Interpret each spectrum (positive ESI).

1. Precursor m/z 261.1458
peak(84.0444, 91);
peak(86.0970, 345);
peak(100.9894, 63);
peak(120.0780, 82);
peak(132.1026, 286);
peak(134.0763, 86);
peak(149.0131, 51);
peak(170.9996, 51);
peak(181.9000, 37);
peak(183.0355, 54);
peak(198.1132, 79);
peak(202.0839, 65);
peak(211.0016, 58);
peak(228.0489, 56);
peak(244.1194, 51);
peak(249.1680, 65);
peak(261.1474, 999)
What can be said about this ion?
Precursor loses NH3 to 244.1194, C5H7NO3 to 132.1026. Small ions: 132.1026 C6H14NO2+, 86.0970 C5H12N+, 84.0444 C4H6NO+. Tentative formulas, best first: C11H21N2O5+ (score 0.58, explains 53%). If right, neutral C11H20N2O5, [M+H]+. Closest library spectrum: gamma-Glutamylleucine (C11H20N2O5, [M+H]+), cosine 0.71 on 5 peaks; too weak to name it. It comes off at 136 s.

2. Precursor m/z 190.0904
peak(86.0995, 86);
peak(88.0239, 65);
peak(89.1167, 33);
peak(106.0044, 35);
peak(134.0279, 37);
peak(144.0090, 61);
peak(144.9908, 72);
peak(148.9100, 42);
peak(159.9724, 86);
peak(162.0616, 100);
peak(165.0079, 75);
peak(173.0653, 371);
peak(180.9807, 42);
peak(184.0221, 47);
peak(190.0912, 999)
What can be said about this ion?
Precursor loses NH3 to 173.0653, C4H8 to 134.0279. Tentative composition C8H16NO2S+. This spectrum alone may not be enough to confirm it. It comes off at 192 s.

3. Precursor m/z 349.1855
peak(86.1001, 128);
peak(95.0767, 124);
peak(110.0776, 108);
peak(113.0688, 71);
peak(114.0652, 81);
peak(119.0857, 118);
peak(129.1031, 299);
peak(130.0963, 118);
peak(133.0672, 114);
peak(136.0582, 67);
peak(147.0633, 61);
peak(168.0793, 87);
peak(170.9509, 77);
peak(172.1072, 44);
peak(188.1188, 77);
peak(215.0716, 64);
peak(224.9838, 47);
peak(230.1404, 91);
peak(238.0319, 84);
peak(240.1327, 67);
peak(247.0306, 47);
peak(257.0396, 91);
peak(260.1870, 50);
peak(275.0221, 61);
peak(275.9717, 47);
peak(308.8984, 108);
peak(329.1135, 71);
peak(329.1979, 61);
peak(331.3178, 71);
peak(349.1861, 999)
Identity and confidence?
Small ions: 129.1031 C6H13N2O+, 119.0857 C9H11+. Formula: undetermined. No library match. It comes off at 209 s.

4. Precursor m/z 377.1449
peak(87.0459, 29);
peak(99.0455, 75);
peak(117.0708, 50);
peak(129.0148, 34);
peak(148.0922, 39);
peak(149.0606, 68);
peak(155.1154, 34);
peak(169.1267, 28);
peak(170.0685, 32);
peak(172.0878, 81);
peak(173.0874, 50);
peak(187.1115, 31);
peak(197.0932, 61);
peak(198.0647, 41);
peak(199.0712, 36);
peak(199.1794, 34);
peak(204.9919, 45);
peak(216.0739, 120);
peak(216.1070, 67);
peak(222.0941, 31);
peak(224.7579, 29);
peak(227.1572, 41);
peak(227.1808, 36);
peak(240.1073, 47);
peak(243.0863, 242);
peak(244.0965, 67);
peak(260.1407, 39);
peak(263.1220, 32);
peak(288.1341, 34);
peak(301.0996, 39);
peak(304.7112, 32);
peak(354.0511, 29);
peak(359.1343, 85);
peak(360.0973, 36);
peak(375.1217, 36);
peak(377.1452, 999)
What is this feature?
Precursor loses H2O to 359.1343. Main product ions: 359.1343 C17H19N4O5+, 243.0863 C11H15O6+, 172.0878 C10H10N3+, 149.0606 C9H9O2+. Tentatively Riboflavin, Cc1cc2nc3c(=O)[nH]c(=O)nc-3n(CC(O)C(O)C(O)CO)c2cc1C (C17H20N4O6, [M+H]+). Class: Pteridines and derivatives. (p = 0.58). It comes off at 215 s.
Possible structures for C17H20N4O6 [M+H]+ (probability): 58% Riboflavin, Cc1cc2nc3c(=O)[nH]c(=O)nc-3n(CC(O)C(O)C(O)CO)c2cc1C | 7% Cc1ccc2c(nc3c(=O)[nH]c(=O)nc-3n2CC(O)C(O)C(O)CO)c1C | 35% none of these

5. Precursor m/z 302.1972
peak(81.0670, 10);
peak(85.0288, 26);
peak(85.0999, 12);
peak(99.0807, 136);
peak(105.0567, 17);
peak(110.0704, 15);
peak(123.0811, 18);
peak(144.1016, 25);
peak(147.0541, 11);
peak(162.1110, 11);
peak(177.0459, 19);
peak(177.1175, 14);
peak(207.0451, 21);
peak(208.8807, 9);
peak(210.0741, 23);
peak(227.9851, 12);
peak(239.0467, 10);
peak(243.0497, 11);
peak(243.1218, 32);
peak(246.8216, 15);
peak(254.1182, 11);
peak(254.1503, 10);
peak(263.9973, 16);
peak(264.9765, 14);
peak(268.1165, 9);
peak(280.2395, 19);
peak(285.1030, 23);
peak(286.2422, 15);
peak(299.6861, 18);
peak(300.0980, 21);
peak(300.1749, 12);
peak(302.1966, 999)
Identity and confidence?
C15H28NO5+; most likely C15H27NO5 as [M+H]+. No structure assigned. It comes off at 218 s.

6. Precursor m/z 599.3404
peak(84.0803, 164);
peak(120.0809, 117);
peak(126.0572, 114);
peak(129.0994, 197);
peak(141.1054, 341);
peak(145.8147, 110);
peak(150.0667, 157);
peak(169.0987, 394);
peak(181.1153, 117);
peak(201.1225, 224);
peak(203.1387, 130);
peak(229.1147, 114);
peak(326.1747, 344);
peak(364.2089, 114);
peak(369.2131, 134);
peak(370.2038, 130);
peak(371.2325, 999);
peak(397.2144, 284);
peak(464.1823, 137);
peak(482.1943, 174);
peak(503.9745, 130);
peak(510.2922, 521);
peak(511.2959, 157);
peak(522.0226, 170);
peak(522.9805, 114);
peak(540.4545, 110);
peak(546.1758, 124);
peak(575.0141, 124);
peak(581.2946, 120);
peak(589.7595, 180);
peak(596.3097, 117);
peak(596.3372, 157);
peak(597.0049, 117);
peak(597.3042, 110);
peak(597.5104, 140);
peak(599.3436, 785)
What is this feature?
Tentative composition C27H47N6O9+. This spectrum alone may not be enough to confirm it. It comes off at 250 s.

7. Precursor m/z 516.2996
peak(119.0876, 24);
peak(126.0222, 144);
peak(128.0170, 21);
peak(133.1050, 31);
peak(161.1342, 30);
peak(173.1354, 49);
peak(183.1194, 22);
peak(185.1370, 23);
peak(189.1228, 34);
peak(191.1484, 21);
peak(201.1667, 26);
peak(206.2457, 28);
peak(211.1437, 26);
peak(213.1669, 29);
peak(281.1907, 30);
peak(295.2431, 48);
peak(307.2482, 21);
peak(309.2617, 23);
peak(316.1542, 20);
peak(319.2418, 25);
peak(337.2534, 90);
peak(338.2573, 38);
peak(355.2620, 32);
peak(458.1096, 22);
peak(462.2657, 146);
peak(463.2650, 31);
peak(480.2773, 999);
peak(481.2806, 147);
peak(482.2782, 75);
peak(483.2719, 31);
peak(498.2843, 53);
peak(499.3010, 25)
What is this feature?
Precursor loses 2 H2O to 480.2773. [M+H]+ of C26H45NO7S; a weak lead is taurohyocholic acid, CC(CCC(=O)NCCS(=O)(=O)O)C1CCC2C3C(O)C(O)C4CC(O)CCC4(C)C3CCC12C or something close to it. This scan alone may not settle the call. (p = 0.65). It comes off at 305 s.
Possible structures for C26H45NO7S [M+H]+ (probability): 19% taurohyocholic acid, CC(CCC(=O)NCCS(=O)(=O)O)C1CCC2C3C(O)C(O)C4CC(O)CCC4(C)C3CCC12C | 6% CC(CCC(=O)NCCS(=O)(=O)O)C1CCC2C3(O)CCC4CC(O)CCC4(C)C3CC(O)C12C | 75% none of these

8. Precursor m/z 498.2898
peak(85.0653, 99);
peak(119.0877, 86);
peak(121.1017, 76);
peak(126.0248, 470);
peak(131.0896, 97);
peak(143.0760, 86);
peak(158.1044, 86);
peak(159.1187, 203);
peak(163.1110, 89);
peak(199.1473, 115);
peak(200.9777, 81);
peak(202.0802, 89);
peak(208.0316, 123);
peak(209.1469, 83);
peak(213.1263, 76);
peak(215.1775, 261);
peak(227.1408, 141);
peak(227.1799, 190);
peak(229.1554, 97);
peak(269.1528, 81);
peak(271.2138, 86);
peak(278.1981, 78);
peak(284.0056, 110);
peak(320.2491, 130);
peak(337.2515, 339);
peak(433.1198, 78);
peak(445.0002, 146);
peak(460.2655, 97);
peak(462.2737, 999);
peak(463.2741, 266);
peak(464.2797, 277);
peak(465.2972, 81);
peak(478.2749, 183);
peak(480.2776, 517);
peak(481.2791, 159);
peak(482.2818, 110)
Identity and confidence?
Composition C26H44NO6S+; not identified further. It comes off at 337 s.

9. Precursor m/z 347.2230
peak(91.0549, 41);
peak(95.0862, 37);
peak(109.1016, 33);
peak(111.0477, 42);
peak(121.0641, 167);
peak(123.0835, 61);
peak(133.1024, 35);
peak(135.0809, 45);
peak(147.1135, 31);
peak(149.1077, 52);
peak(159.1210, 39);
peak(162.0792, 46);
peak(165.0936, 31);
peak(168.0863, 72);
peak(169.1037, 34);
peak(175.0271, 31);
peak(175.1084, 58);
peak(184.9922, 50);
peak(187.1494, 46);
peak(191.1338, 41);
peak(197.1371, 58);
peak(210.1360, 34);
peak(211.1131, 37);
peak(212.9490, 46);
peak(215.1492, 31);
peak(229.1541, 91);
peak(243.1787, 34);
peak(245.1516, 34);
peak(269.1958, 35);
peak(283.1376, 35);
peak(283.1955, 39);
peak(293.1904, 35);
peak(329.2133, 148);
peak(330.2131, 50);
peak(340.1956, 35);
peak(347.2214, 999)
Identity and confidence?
Precursor loses H2O to 329.2133. Tentative composition C21H31O4+. It comes off at 341 s.

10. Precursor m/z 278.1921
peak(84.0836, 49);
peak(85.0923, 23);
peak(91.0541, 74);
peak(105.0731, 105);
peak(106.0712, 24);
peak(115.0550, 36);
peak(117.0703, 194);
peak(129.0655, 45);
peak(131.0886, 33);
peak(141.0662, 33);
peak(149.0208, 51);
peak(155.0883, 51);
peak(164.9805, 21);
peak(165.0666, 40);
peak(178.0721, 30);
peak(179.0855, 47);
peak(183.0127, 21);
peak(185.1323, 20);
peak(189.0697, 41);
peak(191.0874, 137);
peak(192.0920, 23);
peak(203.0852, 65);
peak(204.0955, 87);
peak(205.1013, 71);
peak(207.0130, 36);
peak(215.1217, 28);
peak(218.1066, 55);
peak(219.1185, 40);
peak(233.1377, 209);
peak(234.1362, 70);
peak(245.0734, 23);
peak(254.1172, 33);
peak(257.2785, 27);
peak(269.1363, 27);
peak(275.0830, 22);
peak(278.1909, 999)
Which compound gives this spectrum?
Precursor loses C3H9N to 219.1185. Tentative composition C20H24N+. This scan alone may not settle the call. It comes off at 342 s.

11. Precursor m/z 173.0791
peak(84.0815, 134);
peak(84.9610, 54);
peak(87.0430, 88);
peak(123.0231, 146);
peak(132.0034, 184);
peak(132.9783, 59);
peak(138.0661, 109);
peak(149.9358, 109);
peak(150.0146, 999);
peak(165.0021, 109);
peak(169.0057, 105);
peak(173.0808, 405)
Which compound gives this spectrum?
Formula: undetermined. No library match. It comes off at 362 s.

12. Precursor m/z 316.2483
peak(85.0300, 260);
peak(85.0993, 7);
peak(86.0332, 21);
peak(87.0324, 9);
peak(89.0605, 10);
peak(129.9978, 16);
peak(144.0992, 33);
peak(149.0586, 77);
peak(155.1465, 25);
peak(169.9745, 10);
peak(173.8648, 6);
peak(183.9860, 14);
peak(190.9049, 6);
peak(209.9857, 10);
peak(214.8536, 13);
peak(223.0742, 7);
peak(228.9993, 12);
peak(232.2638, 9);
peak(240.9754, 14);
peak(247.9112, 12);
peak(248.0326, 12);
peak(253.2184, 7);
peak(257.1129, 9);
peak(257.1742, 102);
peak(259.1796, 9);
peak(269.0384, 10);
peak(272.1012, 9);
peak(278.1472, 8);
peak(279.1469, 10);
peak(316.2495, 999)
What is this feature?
Precursor loses C3H9N to 257.1742. Tentative composition C17H34NO4+. This scan alone may not settle the call. It comes off at 367 s.

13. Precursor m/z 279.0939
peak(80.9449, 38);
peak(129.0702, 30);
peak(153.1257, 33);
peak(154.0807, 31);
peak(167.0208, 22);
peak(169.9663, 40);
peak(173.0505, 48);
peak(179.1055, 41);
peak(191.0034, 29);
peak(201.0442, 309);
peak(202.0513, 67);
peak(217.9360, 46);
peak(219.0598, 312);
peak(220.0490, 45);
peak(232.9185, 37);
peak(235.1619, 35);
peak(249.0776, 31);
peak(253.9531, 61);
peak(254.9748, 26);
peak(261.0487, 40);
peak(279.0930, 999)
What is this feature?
Composition C18H16OP+; not identified further. It comes off at 376 s.

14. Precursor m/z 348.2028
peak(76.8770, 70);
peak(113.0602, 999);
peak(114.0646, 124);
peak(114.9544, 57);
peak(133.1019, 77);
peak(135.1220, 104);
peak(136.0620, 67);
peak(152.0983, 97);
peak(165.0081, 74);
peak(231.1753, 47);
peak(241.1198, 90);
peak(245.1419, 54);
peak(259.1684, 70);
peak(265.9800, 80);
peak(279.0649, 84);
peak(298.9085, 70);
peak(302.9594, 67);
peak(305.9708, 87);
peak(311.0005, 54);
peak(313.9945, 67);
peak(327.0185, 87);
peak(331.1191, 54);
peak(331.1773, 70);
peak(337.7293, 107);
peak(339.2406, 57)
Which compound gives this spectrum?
Tentative composition C16H30NO7+. (p = 0.58). It comes off at 383 s.
Possible structures for C16H26O7 [M+NH4]+ (probability): 44% Tetraethylene glycol dimethacrylate, C=C(C)C(=O)OCCOCCOCCOCCOC(=O)C(=C)C | 56% none of these

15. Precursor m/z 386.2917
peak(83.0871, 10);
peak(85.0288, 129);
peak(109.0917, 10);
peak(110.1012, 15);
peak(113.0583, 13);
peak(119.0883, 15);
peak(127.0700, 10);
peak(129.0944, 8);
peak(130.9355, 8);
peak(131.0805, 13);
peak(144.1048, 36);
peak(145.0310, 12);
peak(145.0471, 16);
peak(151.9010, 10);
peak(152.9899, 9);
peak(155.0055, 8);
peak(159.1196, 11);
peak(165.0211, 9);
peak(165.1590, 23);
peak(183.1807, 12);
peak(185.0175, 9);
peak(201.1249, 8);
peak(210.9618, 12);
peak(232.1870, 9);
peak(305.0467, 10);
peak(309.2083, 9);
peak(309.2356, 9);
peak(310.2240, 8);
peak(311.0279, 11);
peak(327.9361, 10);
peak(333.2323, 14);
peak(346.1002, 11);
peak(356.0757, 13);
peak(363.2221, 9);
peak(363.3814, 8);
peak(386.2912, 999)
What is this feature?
Tentative composition C21H40NO5+. This scan alone may not settle the call. It comes off at 396 s.

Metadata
Species: Mus musculus
MS platform: maXis
Run details: treatment: control with PIC; material: placenta
Title: CalTech murine model autism study
Accession: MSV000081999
